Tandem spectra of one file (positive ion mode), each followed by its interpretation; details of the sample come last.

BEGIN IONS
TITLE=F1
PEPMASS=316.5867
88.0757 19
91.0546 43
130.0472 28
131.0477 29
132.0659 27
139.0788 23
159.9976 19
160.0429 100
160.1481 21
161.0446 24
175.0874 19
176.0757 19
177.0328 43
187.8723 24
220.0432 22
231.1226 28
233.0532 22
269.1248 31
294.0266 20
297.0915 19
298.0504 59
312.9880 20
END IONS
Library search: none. No formula scored well. Fragments with one fitting formula: 88.0757 C4H10NO+. RT = 2.7 min

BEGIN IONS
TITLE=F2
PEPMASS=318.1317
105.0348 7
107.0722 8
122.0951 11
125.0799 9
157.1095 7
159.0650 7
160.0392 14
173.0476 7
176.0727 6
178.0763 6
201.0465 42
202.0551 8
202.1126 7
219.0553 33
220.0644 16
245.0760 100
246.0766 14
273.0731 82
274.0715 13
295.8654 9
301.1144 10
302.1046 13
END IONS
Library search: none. No formula scored well. Precursor loses C2H7N to 273.0731. RT = 3.2 min

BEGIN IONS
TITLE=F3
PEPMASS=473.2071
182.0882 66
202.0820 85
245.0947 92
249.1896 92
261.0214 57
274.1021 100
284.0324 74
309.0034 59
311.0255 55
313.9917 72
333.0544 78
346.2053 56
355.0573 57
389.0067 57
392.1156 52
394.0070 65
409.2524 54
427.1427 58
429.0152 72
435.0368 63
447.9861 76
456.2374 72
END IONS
The ion is C20H34NaO11+. This ion alone may not settle the call. RT = 3.5 min

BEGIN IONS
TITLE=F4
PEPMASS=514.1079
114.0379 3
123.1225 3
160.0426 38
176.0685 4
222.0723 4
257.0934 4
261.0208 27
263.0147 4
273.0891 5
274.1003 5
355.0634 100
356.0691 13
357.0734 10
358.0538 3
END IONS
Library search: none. Tentative formulas, best first: C21H24NO12S+ (94% of fragment height). RT = 3.7 min

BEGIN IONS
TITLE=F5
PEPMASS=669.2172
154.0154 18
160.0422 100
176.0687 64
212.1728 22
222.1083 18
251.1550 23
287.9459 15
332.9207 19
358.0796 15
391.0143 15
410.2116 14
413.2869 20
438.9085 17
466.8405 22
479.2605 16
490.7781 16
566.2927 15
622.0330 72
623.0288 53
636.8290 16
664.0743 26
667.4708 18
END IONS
Best ion formula, uncertain: C32H37N4O8S2+. This ion alone may not settle the call. RT = 3.7 min

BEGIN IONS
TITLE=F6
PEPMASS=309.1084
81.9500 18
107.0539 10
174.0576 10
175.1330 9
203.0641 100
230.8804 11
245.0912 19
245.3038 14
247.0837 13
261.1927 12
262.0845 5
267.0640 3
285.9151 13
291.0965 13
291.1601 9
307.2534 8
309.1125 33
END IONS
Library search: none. No formula scored well. Precursor loses H2O to 291.0965, CH2O2 + H2O to 245.0912. RT = 4.1 min

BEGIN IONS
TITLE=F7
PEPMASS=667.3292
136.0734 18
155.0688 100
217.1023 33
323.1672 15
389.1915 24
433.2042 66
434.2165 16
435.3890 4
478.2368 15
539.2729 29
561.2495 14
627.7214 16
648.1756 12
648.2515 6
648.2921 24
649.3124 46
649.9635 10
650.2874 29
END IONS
Best ion formula, uncertain: C30H51O16+. A better scan would help confirm this. RT = 4.1 min

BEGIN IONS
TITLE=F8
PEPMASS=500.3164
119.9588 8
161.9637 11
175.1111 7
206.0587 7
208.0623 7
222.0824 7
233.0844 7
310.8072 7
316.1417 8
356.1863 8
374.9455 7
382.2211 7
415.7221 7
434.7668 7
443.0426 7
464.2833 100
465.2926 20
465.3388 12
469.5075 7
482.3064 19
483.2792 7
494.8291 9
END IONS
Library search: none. No formula scored well. Precursor loses H2O to 482.3064. RT = 5.0 min

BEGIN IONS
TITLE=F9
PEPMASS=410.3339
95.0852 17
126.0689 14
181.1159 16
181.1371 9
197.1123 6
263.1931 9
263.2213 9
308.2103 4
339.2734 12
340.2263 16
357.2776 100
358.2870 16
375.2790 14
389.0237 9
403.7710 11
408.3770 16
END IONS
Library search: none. Tentative formulas, best first: C24H44NO4+ (51% of fragment height). RT = 5.3 min

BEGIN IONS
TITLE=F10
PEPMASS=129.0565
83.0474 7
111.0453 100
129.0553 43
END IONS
Best ion formula, uncertain: C6H9O3+. May be an in-source fragment. (p = 0.85). RT = 5.4 min.
Annotated peaks: 111.0453 = C6H7O2+ loss of H2O; 129.0553 = C6H9O3+ (precursor)

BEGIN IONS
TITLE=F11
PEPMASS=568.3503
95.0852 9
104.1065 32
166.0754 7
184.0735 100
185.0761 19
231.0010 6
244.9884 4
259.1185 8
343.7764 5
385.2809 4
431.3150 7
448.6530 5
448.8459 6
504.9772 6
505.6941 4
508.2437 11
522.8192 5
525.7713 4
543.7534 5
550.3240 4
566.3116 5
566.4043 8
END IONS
Tentatively the lipid LPC 22:6 (C30H50NO7P, [M+H]+). A better scan would help confirm this. (p = 0.52). RT = 5.7 min.
Annotated peaks: 95.0852 = C7H11+; 104.1065 = C5H14NO+; 184.0735 = C5H15NO4P+; 431.3150 = C27H43O4+ loss of C3H8NO3P

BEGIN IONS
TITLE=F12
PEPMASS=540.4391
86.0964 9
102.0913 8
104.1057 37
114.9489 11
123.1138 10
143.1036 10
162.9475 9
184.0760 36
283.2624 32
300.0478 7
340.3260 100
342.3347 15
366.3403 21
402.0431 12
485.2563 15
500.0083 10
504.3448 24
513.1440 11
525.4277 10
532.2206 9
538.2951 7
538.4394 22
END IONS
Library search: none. Tentative formulas, best first: C35H58NO3+ (54% of fragment height). Fragments with one fitting formula: 104.1057 C5H14NO+, 86.0964 C5H12N+. Possible markers: 104.1057 (choline). RT = 6.2 min

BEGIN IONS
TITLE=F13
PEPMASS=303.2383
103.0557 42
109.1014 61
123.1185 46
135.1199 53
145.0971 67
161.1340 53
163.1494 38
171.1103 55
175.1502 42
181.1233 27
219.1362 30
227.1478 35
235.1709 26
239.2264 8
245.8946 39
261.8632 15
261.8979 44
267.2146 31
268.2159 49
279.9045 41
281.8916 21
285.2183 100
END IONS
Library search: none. No formula scored well. Precursor loses 2 H2O to 267.2146. RT = 6.7 min

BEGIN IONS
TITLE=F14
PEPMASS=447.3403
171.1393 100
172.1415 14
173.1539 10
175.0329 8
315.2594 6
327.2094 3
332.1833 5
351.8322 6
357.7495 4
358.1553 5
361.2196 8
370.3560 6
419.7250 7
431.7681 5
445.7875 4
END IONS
Tentatively Tetraethylene glycol di(2-ethylhexanoate), CCCCC(CC)C(=O)OCCOCCOCCOCCOC(=O)C(CC)CCCC (C24H46O7, [M+H]+). A better scan would help confirm this. (p = 0.63). RT = 7.0 min.
Possible structures for C24H46O7 [M+H]+ (probability): Tetraethylene glycol di(2-ethylhexanoate), CCCCC(CC)C(=O)OCCOCCOCCOCCOC(=O)C(CC)CCCC: 0.63; other: 0.37
Annotated peaks: 171.1393 = C10H19O2+; 173.1539 = C10H21O2+; 361.2196 = C18H33O7+ loss of C6H14

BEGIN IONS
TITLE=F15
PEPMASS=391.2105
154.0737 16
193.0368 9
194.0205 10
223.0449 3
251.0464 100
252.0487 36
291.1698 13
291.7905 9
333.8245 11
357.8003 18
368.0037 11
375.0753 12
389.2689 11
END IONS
Best ion formula, uncertain: C22H32O4P+. A better scan would help confirm this. Much of the strong signal is not assigned to this ion. RT = 7.2 min

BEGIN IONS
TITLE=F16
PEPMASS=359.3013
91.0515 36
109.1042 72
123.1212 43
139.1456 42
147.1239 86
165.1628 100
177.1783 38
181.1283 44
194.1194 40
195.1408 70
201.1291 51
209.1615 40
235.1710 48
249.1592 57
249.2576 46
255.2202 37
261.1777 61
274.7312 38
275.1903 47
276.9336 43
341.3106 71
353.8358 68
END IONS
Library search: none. No formula scored well. Fragments with one fitting formula: 147.1239 C5H15N4O+. RT = 7.6 min

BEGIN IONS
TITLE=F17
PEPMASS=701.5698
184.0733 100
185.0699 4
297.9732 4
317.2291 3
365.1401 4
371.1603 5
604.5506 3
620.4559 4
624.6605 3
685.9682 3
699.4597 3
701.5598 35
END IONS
Tentatively the lipid SM 34:2;O2 (C39H77N2O6P, [M+H]+). A better scan would help confirm this. (p = 0.68). RT = 7.8 min.
Annotated peaks: 184.0733 = C5H15NO4P+; 701.5598 = C39H78N2O6P+ (precursor)

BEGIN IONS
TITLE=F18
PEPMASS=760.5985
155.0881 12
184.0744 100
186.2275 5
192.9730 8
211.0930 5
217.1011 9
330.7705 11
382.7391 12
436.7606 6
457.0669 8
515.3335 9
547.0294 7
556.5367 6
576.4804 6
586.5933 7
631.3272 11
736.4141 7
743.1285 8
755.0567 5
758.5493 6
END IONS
C42H83NO8P+; most likely C42H82NO8P as [M+H]+. No structure assigned. A better scan would help confirm this. (p = 0.75). RT = 7.8 min.
Annotated peaks: 586.5933 = C40H76NO+ loss of C2H7O7P

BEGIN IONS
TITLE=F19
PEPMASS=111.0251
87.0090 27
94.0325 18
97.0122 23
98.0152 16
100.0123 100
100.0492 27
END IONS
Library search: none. No formula scored well. RT = 8.0 min

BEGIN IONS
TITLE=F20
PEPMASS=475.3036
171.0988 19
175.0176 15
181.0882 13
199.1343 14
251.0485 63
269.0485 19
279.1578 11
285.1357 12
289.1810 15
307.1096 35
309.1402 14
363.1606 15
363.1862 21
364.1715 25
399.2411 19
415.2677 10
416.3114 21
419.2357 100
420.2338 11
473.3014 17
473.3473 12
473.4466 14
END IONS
Best ion formula, uncertain: C28H44O4P+. A better scan would help confirm this. RT = 9.4 min

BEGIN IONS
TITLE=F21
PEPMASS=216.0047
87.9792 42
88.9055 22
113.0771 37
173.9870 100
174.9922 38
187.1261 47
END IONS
Reads as inorganic or metal-containing ion. A better scan would help confirm this. (p = 0.75). RT = 9.6 min

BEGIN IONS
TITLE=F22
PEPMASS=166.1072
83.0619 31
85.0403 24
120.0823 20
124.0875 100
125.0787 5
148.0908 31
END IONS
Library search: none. No formula scored well. Fragments with one fitting formula: 83.0619 C4H7N2+. RT = 9.9 min

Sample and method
Organism or sample type: Homo sapiens
Mass spectrometer: maXis
Study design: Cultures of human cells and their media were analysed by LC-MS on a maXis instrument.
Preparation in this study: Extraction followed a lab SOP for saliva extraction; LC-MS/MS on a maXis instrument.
Sample: method: maXis; material: cell culture
Dataset: Human cell cultures
Tags: cell cultures, media
